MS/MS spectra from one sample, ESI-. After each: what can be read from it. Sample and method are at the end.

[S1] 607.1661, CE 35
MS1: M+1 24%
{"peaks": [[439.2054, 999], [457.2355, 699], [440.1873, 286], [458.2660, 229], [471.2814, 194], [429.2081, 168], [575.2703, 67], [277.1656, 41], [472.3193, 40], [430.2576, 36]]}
Composition C28H31O15-; not identified further. A better scan would help confirm this. Some main peaks are unassigned, so the spectrum may be mixed. RT 44.7 min.

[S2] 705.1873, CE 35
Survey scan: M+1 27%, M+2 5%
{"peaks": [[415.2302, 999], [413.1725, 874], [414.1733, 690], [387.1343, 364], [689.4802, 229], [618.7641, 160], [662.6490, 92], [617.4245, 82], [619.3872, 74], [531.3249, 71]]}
Tentative composition C29H37O20-. Another ion of the same compound would help confirm this. RT 44.9 min.

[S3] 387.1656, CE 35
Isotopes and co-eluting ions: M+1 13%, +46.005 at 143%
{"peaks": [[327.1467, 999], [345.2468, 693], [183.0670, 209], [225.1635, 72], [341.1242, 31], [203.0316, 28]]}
Tentative composition C18H27O9-. RT 44.8 min.

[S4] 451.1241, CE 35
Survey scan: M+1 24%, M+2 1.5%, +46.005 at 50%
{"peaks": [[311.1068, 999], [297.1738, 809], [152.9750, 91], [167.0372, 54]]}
Tentative composition C21H23O11-. A better scan would help confirm this. Some main peaks are unassigned, so the spectrum may be mixed. RT 44.4 min.

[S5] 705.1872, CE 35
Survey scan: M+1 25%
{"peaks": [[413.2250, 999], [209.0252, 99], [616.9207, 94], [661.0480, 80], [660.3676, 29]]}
Tentative composition C29H37O20-. Another ion of the same compound would help confirm this. Some main peaks are unassigned, so the spectrum may be mixed. RT 44.9 min.

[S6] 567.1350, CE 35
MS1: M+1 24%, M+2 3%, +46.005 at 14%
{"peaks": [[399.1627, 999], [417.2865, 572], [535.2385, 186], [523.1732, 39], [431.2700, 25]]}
Composition C25H27O15-; not identified further. A better scan would help confirm this. RT 44.4 min.

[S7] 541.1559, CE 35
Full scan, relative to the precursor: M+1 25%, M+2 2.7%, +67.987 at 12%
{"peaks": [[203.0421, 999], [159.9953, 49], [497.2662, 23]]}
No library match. No confident formula. RT 44.7 min.

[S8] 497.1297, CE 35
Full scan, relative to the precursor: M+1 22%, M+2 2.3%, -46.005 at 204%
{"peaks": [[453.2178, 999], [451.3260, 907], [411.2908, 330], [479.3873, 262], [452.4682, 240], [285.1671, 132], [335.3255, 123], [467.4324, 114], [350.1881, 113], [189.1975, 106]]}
Tentative composition C22H25O13-. Another ion of the same compound would help confirm this. Some main peaks are unassigned, so the spectrum may be mixed. RT 44.5 min.

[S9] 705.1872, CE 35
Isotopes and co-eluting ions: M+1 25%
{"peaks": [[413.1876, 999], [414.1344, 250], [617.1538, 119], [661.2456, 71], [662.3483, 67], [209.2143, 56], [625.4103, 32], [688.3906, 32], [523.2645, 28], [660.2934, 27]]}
Tentative composition C29H37O20-. Another ion of the same compound would help confirm this. RT 44.9 min.

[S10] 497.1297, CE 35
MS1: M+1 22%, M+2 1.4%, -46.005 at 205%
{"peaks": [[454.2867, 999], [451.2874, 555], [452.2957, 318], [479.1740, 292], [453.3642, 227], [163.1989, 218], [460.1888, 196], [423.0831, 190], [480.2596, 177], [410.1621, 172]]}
Tentative composition C22H25O13-. Some main peaks are unassigned, so the spectrum may be mixed. RT 44.6 min.

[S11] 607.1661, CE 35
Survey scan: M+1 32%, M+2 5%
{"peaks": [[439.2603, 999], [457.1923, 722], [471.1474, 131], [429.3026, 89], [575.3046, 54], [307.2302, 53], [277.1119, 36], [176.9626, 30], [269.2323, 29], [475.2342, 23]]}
Tentative composition C28H31O15-. A better scan would help confirm this. Some main peaks are unassigned, so the spectrum may be mixed. RT 44.6 min.

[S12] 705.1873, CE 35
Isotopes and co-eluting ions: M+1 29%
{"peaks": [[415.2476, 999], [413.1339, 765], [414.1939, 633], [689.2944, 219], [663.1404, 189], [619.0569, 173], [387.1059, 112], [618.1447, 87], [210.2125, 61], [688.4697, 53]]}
Tentative composition C29H37O20-. Another ion of the same compound would help confirm this. RT 44.9 min.

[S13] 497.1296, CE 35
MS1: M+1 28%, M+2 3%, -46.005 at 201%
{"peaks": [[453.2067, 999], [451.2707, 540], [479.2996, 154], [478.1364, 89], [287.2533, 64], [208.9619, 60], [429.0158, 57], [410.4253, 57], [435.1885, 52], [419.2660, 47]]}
Tentative composition C22H25O13-. Some main peaks are unassigned, so the spectrum may be mixed. RT 44.4 min.

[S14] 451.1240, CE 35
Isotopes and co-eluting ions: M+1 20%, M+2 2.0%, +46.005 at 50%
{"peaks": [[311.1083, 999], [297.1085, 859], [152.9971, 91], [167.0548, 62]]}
Tentative composition C21H23O11-. A better scan would help confirm this. Some main peaks are unassigned, so the spectrum may be mixed. RT 44.4 min.

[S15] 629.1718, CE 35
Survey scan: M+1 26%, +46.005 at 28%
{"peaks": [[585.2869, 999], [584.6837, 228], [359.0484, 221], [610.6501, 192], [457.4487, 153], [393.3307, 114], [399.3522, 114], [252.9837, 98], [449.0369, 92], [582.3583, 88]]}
Tentative composition C27H33O17-. Some main peaks are unassigned, so the spectrum may be mixed. RT 44.5 min.

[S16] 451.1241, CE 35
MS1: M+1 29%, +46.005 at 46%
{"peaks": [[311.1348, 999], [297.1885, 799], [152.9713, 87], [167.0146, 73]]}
Tentative composition C21H23O11-. A better scan would help confirm this. Some main peaks are unassigned, so the spectrum may be mixed. RT 44.4 min.

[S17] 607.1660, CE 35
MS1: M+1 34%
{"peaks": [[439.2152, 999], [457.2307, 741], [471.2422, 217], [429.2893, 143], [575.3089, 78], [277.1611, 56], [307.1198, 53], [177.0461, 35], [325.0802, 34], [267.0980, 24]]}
Tentative composition C28H31O15-. A better scan would help confirm this. Some main peaks are unassigned, so the spectrum may be mixed. RT 44.7 min.

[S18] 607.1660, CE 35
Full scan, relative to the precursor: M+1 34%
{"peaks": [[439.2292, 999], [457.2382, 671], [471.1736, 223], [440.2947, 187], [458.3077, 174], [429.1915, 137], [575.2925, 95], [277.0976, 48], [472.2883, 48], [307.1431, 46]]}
Composition C28H31O15-; not identified further. A better scan would help confirm this. Some main peaks are unassigned, so the spectrum may be mixed. RT 44.7 min.

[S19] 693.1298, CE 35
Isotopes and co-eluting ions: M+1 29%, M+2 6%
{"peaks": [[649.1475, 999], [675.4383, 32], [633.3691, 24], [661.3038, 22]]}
Tentative composition C30H29O19-. RT 44.8 min.

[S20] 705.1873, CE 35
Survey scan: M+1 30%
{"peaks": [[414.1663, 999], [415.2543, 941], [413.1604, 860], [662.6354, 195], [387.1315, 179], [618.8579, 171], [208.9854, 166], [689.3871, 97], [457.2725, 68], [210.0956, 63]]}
Tentative composition C29H37O20-. Another ion of the same compound would help confirm this. RT 45.0 min.

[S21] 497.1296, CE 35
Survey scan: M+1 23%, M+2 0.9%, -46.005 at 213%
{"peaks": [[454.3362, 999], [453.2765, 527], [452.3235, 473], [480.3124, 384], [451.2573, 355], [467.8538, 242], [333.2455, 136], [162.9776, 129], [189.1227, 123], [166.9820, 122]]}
Tentative composition C22H25O13-. Another ion of the same compound would help confirm this. Some main peaks are unassigned, so the spectrum may be mixed. RT 44.6 min.

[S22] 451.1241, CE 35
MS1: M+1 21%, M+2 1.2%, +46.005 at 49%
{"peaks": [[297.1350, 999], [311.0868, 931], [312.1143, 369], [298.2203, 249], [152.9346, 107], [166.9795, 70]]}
Tentative composition C21H23O11-. A better scan would help confirm this. Some main peaks are unassigned, so the spectrum may be mixed. RT 44.6 min.

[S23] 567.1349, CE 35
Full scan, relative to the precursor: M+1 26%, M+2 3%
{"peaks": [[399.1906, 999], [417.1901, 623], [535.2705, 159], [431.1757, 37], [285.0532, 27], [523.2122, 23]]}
Composition C25H27O15-; not identified further. A better scan would help confirm this. Some main peaks are unassigned, so the spectrum may be mixed. RT 44.3 min.

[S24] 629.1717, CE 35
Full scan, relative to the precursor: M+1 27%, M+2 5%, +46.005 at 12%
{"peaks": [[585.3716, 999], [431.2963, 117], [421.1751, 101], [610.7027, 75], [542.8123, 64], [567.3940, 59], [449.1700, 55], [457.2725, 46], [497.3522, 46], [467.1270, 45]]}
Tentative composition C27H33O17-. Some main peaks are unassigned, so the spectrum may be mixed. RT 44.5 min.

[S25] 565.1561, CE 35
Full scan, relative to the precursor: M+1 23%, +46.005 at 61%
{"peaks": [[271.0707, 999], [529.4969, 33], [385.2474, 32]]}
Tentative composition C26H29O14-. Another ion of the same compound would help confirm this. Some main peaks are unassigned, so the spectrum may be mixed. RT 44.8 min.

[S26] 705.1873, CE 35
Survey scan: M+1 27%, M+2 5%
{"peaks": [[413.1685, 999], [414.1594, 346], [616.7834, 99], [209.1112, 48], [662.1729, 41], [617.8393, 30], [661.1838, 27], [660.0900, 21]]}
Tentative composition C29H37O20-. Another ion of the same compound would help confirm this. RT 44.9 min.

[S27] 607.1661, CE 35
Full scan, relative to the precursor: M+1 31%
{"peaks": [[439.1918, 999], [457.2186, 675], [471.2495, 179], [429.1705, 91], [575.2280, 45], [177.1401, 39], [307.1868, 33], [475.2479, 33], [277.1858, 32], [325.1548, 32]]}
Tentative composition C28H31O15-. A better scan would help confirm this. Some main peaks are unassigned, so the spectrum may be mixed. RT 44.6 min.

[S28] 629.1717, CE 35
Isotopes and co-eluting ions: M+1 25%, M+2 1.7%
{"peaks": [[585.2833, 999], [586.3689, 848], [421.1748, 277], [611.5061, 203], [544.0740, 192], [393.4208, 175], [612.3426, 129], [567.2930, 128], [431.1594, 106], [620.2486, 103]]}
Tentative composition C27H33O17-. A better scan would help confirm this. Some main peaks are unassigned, so the spectrum may be mixed. RT 44.6 min.

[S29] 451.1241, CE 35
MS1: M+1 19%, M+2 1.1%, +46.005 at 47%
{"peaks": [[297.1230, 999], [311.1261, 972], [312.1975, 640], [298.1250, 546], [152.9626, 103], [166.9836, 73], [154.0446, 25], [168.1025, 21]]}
Tentative composition C21H23O11-. A better scan would help confirm this. Some main peaks are unassigned, so the spectrum may be mixed. RT 44.5 min.

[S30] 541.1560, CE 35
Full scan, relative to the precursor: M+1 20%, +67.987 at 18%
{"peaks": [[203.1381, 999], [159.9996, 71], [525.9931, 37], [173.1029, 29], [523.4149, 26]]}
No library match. No confident formula. RT 44.7 min.

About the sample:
Listed for the study as a whole: Petroselinum crispum, blank sample
Acquired on: LTQ-FT (Thermo Fisher Scientific)
Sample metadata: treatment: cultivation shelf grown; cultivar: Paramount; tissue: root
Project: LC-MS analysis of parsley
Accession: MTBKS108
